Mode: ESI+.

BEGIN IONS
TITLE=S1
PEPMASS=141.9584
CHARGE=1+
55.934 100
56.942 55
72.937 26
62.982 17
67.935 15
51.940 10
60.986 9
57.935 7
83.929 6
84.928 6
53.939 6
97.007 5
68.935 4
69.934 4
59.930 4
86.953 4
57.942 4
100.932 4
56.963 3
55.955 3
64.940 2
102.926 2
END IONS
Reads as inorganic or metal-containing ion. Estimated probability 0.80. RT 0.1 min.

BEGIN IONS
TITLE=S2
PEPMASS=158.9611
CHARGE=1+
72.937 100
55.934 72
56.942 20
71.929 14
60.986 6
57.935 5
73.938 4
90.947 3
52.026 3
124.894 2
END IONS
Reads as inorganic or metal-containing ion. Estimated probability 0.80. RT 0.3 min.

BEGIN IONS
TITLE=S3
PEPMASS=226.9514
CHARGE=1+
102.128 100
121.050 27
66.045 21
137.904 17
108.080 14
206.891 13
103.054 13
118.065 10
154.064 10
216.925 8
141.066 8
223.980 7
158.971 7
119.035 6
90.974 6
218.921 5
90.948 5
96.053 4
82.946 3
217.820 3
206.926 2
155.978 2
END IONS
Not annotated. RT 0.4 min.

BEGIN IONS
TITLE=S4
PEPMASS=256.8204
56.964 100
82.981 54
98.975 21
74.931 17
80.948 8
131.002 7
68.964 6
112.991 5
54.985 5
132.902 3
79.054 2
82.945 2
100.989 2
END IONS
Reads as inorganic or metal-containing ion. Estimated probability 0.65. RT 0.5 min.

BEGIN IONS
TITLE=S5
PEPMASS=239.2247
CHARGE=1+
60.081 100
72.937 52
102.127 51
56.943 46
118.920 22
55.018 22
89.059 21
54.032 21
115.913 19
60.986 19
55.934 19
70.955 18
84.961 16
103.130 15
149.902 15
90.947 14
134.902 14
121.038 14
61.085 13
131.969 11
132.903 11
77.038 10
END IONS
Low-mass fragments fit 102.127 C6H16N+, 60.081 C3H10N+. RT 0.8 min.

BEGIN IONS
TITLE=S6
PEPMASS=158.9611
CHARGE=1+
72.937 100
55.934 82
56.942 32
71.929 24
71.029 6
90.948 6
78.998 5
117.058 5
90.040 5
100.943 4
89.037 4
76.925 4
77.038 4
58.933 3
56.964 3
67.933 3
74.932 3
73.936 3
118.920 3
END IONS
Reads as inorganic or metal-containing ion. Estimated probability 0.80. RT 1.1 min.

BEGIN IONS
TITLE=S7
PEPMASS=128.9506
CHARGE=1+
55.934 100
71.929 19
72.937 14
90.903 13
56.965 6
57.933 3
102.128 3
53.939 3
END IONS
Reads as inorganic or metal-containing ion. Estimated probability 0.80. RT 1.2 min.

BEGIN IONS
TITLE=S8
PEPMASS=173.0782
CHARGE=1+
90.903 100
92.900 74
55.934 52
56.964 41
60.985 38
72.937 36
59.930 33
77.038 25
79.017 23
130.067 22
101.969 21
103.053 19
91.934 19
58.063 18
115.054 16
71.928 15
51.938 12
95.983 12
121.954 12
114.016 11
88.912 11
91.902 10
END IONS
No confident match or formula. RT 1.2 min.

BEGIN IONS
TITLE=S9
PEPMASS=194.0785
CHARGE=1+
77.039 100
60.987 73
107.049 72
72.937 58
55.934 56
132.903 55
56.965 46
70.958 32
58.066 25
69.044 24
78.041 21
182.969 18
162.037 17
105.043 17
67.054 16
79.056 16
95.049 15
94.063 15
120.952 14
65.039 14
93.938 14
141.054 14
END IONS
Low-mass fragments fit 141.054 C7H9O3+, 95.049 C6H7O+, 67.054 C5H7+, 65.039 C5H5+, 58.066 C3H8N+. RT 1.8 min.

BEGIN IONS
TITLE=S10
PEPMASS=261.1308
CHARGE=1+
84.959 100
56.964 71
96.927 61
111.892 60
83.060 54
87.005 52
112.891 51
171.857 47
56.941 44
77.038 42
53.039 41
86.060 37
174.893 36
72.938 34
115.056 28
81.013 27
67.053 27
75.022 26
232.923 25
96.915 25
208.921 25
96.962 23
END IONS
Low-mass fragments fit 86.060 C4H8NO+, 83.060 C4H7N2+, 77.038 C6H5+, 67.053 C5H7+. RT 2.1 min.

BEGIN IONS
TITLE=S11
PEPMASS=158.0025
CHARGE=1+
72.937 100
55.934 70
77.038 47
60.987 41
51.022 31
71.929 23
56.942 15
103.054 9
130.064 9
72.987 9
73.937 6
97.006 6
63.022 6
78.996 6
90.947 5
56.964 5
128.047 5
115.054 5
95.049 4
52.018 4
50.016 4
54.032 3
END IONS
Reads as inorganic or metal-containing ion. Estimated probability 0.80. RT 2.1 min.

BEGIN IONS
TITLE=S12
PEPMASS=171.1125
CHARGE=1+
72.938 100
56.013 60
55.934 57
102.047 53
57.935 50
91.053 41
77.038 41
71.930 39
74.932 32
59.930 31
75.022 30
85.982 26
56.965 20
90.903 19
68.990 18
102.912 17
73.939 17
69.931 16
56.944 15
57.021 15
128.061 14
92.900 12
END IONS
Ion formula probably C8H15N2O2+. Much of the strong signal is not assigned to this ion. RT 2.2 min.

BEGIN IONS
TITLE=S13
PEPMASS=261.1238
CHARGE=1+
107.049 100 C7H7O+
70.065 91 C4H8N+
91.054 44 C7H7+
77.039 43 C6H5+
79.054 16 C6H7+
108.052 12
113.072 10 C5H9N2O+
71.068 7
65.039 7 C5H5+
96.044 6 C5H6NO+
55.018 6 C3H3O+
57.021 6
92.057 6
68.050 6 C4H6N+
119.049 5 C8H7O+
98.047 5
111.892 5
98.059 5 C5H8NO+
56.965 4
96.081 4
84.044 4
84.960 4
END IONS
Likely cyclo(tyrosyl-prolyl), O=C1NC(Cc2ccc(O)cc2)C(=O)N2CCCC12 or a close isomer (C14H16N2O3, [M+H]+). Likely class: Carboxylic acids and derivatives. Estimated probability 0.90. RT 2.4 min.
Candidates for C14H16N2O3 [M+H]+, with the chance of each: 0.90 cyclo(tyrosyl-prolyl), O=C1NC(Cc2ccc(O)cc2)C(=O)N2CCCC12; 0.10 not listed

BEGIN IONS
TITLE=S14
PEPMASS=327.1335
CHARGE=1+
107.049 100 C7H7O+
91.054 48 C7H7+
114.042 28
77.039 17 C6H5+
119.049 11 C8H7O+
136.076 11 C8H10NO+
108.053 9
79.054 6 C6H7+
113.035 5 C4H5N2O2+
92.058 5
85.040 5 C3H5N2O+
58.030 3
120.045 3
105.044 3
137.078 3
95.047 3
65.038 3
115.046 2
135.068 2
END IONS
Likely O=C1NC(Cc2ccc(O)cc2)C(=O)NC1Cc1ccc(O)cc1 or a close isomer (C18H18N2O4, [M+H]+). Likely class: Carboxylic acids and derivatives. Estimated probability 0.74. RT 2.6 min.
Candidates for C18H18N2O4 [M+H]+, with the chance of each: 0.74 O=C1NC(Cc2ccc(O)cc2)C(=O)NC1Cc1ccc(O)cc1; 0.04 3,6-bis[(2-hydroxyphenyl)methyl]piperazine-2,5-dione, O=C1NC(Cc2ccccc2O)C(=O)NC1Cc1ccccc1O; 0.22 not listed

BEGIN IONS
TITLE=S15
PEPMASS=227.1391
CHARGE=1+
68.049 100 C4H6N+
86.060 46 C4H8NO+
58.065 34 C3H8N+
72.044 11 C3H6NO+
70.065 9 C4H8N+
80.049 6 C5H6N+
69.055 6
55.018 5 C3H3O+
84.044 4 C4H6NO+
87.063 3
98.048 3
56.050 3
72.938 3
58.029 2
57.020 2
69.068 2
END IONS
[M+H]+ of C11H18N2O3; a weak lead is cyclo(L-Leu-L-4-Hyp), CC(C)CC1NC(=O)C2CC(O)CN2C1=O or something close to it. Likely class: Carboxylic acids and derivatives. Estimated probability 0.62. RT 2.7 min.
Candidates for C11H18N2O3 [M+H]+, with the chance of each: 0.23 cyclo(L-Leu-L-4-Hyp), CC(C)CC1NC(=O)C2CC(O)CN2C1=O; 0.06 CC(C)CC1NC(=O)C2C(O)CCN2C1=O; 0.04 CCC(C)C1NC(=O)C2CC(O)CN2C1=O; 0.04 CCC(C)C1NC(=O)C2C(O)CCN2C1=O; 0.63 not listed

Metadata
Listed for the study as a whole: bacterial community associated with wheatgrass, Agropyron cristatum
Mass spectrometer: Agilent iFunnel 6550 Q-ToF LC/MS System
Study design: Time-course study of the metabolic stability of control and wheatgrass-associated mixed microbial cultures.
Material: mixed microbial culture
Project: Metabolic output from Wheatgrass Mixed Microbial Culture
